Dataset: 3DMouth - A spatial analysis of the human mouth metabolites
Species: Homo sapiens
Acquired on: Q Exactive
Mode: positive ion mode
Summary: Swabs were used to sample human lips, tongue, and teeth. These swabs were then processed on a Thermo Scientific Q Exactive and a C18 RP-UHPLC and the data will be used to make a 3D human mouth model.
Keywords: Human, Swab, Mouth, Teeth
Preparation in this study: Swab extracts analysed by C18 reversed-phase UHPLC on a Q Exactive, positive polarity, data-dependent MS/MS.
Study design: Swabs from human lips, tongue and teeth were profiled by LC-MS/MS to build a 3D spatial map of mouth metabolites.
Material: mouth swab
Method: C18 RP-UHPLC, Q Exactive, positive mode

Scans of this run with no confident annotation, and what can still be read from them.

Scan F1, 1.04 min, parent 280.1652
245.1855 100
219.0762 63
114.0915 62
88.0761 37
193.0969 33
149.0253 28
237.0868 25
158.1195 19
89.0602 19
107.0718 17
Fragments with one fitting formula: 158.1195 C8H16NO2+, 89.0602 C4H9O2+, 88.0761 C4H10NO+. Often a marker: 89.0602 (polyethylene glycol unit); isomers are possible.

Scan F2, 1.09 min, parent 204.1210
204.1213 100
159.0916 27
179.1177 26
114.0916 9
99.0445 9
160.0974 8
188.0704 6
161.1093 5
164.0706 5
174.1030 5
Best ion formula, uncertain: C12H15N2O+. The selected precursor is its M+1 isotope peak.

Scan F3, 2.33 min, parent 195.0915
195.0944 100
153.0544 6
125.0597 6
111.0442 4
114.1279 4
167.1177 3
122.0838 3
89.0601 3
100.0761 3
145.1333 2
Fragments with one fitting formula: 114.1279 C7H16N+, 89.0601 C4H9O2+. Often a marker: 89.0601 (polyethylene glycol unit); isomers are possible.

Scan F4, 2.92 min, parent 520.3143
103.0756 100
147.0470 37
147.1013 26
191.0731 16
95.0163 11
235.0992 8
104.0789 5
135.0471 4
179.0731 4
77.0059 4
Best ion formula, uncertain: C22H50NO10S+. Estimated probability 0.85.
Fragment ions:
  95.0163: C2H7O2S+
  103.0756: C5H11O2+
  147.0470: C6H11O2S+
  147.1013: C7H15O3+
  191.0731: C8H15O3S+

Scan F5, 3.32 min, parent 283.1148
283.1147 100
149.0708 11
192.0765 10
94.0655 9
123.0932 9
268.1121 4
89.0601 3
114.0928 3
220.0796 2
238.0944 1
Neutral losses: CH3NO to 238.0944. Fragments with one fitting formula: 123.0932 C7H11N2+, 89.0601 C4H9O2+. Often a marker: 89.0601 (polyethylene glycol unit); isomers are possible.

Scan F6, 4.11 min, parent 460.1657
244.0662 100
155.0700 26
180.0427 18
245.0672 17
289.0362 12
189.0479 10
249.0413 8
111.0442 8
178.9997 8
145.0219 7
No confident match or formula.

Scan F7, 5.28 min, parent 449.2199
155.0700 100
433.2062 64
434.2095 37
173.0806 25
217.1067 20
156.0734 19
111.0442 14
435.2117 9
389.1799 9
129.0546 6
Likely formula C14H15NO ([2M+Na]+, ion C28H30N2NaO2+). Another ion of the same compound would help confirm this. Estimated probability 0.75.
Fragment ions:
  111.0442: C6H7O2+

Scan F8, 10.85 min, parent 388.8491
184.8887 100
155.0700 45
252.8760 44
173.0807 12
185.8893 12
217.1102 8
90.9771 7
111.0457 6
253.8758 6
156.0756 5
Reads as inorganic or metal-containing ion. Estimated probability 0.80.

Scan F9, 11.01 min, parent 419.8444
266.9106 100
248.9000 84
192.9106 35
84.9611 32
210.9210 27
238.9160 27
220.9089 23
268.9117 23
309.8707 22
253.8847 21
Reads as inorganic or metal-containing ion. Estimated probability 0.80.
